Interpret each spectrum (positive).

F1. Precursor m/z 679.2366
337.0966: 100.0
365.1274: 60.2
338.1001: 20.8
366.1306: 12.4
Formula candidates: C36H39O13+ 0.12; C43H35O8+ 0.12. It comes off at 397 s.

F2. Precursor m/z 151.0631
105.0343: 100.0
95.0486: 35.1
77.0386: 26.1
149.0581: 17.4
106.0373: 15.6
C6H7N4O+; most likely C6H6N4O as [M+H]+. No structure assigned. This scan alone may not settle the call. Estimated probability 0.77. It comes off at 362 s.

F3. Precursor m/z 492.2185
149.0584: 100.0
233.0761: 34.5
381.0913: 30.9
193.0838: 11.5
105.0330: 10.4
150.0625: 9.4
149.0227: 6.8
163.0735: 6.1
Tentative composition C25H34NO9+. This ion alone may not settle the call. It comes off at 341 s.

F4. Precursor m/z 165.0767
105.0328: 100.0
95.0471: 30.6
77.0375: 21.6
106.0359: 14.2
Formula candidates: C7H9N4O+ 0.80. It comes off at 407 s.

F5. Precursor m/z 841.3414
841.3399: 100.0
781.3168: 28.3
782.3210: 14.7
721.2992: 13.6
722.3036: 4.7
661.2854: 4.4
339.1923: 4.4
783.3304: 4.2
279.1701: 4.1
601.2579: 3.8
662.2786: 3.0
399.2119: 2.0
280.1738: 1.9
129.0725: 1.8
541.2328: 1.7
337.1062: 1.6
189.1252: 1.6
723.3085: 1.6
Mass differences fit C2H4O2 to 781.3168, C6H12O6 to 661.2854. It comes off at 346 s.

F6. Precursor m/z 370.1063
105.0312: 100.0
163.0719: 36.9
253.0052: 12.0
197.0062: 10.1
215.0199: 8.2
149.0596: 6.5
Formula candidates: C15H20N3O6S+ 0.28. It comes off at 398 s.

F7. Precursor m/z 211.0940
105.0329: 100.0 C7H5O+
149.0582: 50.9
106.0355: 10.4
95.0483: 8.9 C6H7O+
150.0607: 5.1
Tentatively 2-(2-Hydroxyethoxy)ethyl benzoate, O=C(OCCOCCO)c1ccccc1 (C11H14O4, [M+H]+). This scan alone may not settle the call. Estimated probability 0.62. It comes off at 356 s.
Possible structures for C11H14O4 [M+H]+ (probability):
2-(2-Hydroxyethoxy)ethyl benzoate, O=C(OCCOCCO)c1ccccc1 0.62
not listed 0.38

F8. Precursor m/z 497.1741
497.1758: 100.0 C25H30NaO9+ precursor
261.1079: 28.7 C13H18NaO4+
233.0759: 8.0
277.0661: 7.3
262.1090: 5.3
285.0621: 4.5
129.0515: 4.5 C4H10NaO3+
197.0084: 3.7
381.0883: 3.6
215.0228: 3.4
105.0337: 3.4 C7H5O+
267.0538: 3.0 C12H11O7+
495.1998: 2.9
149.0585: 2.8 C7H10NaO2+
375.1375: 2.3
163.0763: 2.2 C10H11O2+
382.1015: 2.1
283.1699: 1.7
C25H30NaO9+; most likely C25H30O9 as [M+Na]+. No structure assigned. This scan alone may not settle the call. Estimated probability 0.83. It comes off at 334 s.

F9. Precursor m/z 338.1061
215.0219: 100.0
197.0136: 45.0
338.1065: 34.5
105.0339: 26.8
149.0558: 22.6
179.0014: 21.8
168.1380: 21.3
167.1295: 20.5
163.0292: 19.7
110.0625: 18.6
Tentative composition C18H18NaO5+. What was isolated is the M+1 isotope of that ion. It comes off at 323 s.

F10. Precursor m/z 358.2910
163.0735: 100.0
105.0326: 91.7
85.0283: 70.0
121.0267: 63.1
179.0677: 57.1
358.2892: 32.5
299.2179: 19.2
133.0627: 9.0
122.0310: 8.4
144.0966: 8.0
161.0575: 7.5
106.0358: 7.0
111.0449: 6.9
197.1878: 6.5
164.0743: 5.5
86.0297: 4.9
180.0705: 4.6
Ion formula C20H40NO4+; adduct and structure open. This scan alone may not settle the call. Some main peaks are unassigned, so the spectrum may be mixed. It comes off at 357 s.

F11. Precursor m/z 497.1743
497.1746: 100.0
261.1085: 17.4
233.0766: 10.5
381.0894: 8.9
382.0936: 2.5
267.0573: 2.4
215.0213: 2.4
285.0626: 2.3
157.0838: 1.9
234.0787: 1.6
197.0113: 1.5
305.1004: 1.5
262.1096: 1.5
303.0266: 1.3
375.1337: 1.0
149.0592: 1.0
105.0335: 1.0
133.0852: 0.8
Tentative composition C25H30NaO9+. This scan alone may not settle the call. It comes off at 337 s.

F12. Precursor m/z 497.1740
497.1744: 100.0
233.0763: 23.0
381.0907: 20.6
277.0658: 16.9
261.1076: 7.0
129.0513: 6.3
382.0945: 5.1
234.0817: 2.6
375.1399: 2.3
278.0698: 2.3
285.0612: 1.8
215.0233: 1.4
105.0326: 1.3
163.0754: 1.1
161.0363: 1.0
Tentative composition C25H30NaO9+. This scan alone may not settle the call. It comes off at 342 s.

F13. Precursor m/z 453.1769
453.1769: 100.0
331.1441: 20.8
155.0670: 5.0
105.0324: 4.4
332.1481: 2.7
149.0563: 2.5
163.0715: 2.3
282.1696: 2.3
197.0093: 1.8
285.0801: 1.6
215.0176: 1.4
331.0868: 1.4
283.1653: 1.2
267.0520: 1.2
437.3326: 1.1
Formula candidates: C23H25N4O6+ 0.46. It comes off at 403 s.

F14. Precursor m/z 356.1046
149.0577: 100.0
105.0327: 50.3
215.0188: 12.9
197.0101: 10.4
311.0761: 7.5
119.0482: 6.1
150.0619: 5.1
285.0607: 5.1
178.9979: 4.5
Formula candidates: C18H18N3O3S+ 0.09. It comes off at 365 s.

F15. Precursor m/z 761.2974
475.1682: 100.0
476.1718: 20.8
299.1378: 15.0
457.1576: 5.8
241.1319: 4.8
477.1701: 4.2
Tentatively C=CC1=C(C)C(=Cc2[nH]c(Cc3[nH]c(C=C4NC(=O)C(C)=C4C=C)c(C)c3CCC(=O)O)c(CCC(=O)OC3C(O)OC(C(=O)O)C(O)C3O)c2C)NC1=O or a related isomer (C39H44N4O12, [M+H]+). Estimated probability 0.52. It comes off at 333 s.
Possible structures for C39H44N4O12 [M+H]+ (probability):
Bilirubin glucuronide, C=CC1=C(C)C(=Cc2[nH]c(Cc3[nH]c(C=C4NC(=O)C(C)=C4C=C)c(C)c3CCC(=O)O)c(CCC(=O)OC3OC(C(=O)O)C(O)C(O)C3O)c2C)NC1=O 0.22
mono(glucosyluronic acid)bilirubin, C=CC1=C(C)C(=Cc2[nH]c(Cc3[nH]c(C=C4NC(=O)C(C)=C4C=C)c(C)c3CCC(=O)OC3OC(C(=O)O)C(O)C(O)C3O)c(CCC(=O)O)c2C)NC1=O 0.13
C=CC1=C(C)C(=Cc2[nH]c(Cc3[nH]c(C=C4NC(=O)C(C)=C4C=C)c(C)c3CCC(=O)O)c(CCC(=O)OC3C(O)OC(C(=O)O)C(O)C3O)c2C)NC1=O 0.12
C=CC1=C(C)C(=Cc2[nH]c(Cc3[nH]c(C=C4NC(=O)C(C)=C4C=C)c(C)c3CCC(=O)OC3C(O)C(O)OC(C(=O)O)C3O)c(CCC(=O)O)c2C)NC1=O 0.04
C=CC1=C(C)C(=Cc2[nH]c(Cc3[nH]c(C=C4NC(=O)C(C)=C4C=C)c(C)c3CCC(=O)O)c(CCC(=O)OC3C(O)C(O)OC(C(=O)O)C3O)c2C)NC1=O 0.03
not listed 0.46

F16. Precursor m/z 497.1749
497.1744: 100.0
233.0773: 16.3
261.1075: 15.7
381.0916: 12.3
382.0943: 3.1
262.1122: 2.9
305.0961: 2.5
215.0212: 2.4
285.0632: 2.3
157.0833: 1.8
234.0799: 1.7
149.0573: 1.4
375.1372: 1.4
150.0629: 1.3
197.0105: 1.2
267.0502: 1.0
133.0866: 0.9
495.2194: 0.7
Tentative composition C25H30NaO9+. This scan alone may not settle the call. It comes off at 339 s.

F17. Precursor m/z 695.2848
695.2851: 100.0 C32H48NaO15+ precursor
635.2659: 53.3 C30H44NaO13+ (loss of C2H4O2)
575.2440: 22.8 C28H40NaO11+
253.1580: 20.5
636.2698: 18.9
515.2217: 10.8 C26H36NaO9+
576.2451: 8.6
254.1573: 7.5
395.1814: 6.1 C22H28NaO5+
169.1007: 6.1
455.2019: 6.1 C24H32NaO7+
131.0839: 3.9
337.1003: 3.3
371.2068: 3.3
117.0703: 3.2 C9H9+
235.1486: 3.2
313.1781: 3.2
385.1891: 3.1
Tentative composition C32H48NaO15+. Estimated probability 0.58. It comes off at 331 s.

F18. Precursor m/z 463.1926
463.1921: 100.0 C22H32NaO9+ precursor
347.1090: 19.8 C16H20NaO7+
348.1100: 4.3
233.0771: 4.0 C11H14NaO4+
149.0590: 2.8
243.0849: 2.0
461.2820: 1.3
285.0688: 1.1
261.1096: 0.9 C13H18NaO4+
271.1115: 0.8
C22H32NaO9+; most likely C22H32O9 as [M+Na]+. No structure assigned. Estimated probability 0.86. It comes off at 321 s.

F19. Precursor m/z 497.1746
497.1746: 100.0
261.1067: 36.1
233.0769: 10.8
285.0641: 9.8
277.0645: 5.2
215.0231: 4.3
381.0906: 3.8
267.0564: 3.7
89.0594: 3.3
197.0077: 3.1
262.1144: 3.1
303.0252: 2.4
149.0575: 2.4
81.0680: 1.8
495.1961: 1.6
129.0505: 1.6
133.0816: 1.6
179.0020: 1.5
Ion formula C25H30NaO9+; adduct and structure open. This scan alone may not settle the call. It comes off at 336 s.

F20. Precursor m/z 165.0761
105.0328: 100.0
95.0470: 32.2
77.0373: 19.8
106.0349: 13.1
Formula candidates: C7H9N4O+ 0.27. It comes off at 410 s.

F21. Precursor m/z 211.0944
105.0333: 100.0 C7H5O+ benzoyl
149.0589: 56.6 C9H9O2+ (loss of C2H6O2)
95.0491: 11.9 C6H7O+
77.0394: 6.7 C6H5+ phenyl
106.0366: 4.8
[M+H]+ of C11H14O4, probably 2-(2-Hydroxyethoxy)ethyl benzoate, O=C(OCCOCCO)c1ccccc1. Estimated probability 0.75. It comes off at 345 s.
Possible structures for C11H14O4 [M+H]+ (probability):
2-(2-Hydroxyethoxy)ethyl benzoate, O=C(OCCOCCO)c1ccccc1 0.75
not listed 0.25

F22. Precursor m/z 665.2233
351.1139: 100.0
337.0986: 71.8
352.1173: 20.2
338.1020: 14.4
Formula candidates: C35H37O13+ 0.14. It comes off at 382 s.

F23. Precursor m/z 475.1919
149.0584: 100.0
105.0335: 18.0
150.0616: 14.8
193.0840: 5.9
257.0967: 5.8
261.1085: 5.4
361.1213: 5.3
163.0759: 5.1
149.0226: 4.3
Tentative composition C25H31O9+. This ion alone may not settle the call. It comes off at 341 s.

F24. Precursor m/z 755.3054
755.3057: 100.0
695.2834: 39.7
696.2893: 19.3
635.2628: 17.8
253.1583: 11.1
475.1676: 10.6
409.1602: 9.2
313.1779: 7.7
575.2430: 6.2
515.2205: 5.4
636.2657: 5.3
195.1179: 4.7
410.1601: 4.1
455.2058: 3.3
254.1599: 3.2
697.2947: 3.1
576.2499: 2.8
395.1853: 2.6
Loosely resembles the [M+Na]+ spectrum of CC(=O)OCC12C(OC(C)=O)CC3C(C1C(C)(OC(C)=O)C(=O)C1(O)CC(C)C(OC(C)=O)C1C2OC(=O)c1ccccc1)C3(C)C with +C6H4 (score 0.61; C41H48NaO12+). Mass differences fit C2H4O2 to 695.2834, C6H12O6 to 575.2430. It comes off at 332 s.

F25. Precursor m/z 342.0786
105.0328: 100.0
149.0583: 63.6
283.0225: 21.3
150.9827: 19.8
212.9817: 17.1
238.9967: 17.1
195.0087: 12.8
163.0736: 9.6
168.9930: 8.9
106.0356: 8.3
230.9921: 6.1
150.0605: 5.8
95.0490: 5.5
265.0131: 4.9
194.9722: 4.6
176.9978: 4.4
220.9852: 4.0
Formula candidates: C10H20N3O6S2+ 0.09. It comes off at 360 s.

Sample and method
Species: Homo sapiens
Acquired on: maXis
Preparation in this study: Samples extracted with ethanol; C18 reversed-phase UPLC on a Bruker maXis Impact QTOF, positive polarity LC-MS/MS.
Method: C18 RP-UPLC maXis Impact positive mode
Material: feces
Clinical group: healthy late preterm infant
Keywords: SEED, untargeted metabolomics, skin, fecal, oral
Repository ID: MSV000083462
